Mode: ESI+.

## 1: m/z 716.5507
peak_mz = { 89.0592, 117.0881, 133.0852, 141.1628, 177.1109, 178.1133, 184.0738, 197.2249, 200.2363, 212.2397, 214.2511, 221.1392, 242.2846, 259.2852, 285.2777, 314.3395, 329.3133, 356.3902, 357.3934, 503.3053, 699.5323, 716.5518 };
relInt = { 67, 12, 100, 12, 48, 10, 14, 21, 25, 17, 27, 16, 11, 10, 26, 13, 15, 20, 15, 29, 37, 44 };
ann = ["C4H9O2+", "", "C6H13O3+", "C10H21+", "C8H17O4+", "", "C12H10NO+", "C14H29+", "C13H30N+", "", "C14H32N+", "C13H19NO2+•", "", "", "C18H37O2+", "C20H44NO+", "", "", "", "C22H47O12+", "", "precursor"]
-> Tentative composition C36H78NO12+. It comes off at 509 s.

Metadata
Source given for the study: food metagenome
MS platform: maXis
Method: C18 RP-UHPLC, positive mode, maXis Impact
Extract: ethanol
Project: GFOP - Food - Plate8 normalLQ
Accession: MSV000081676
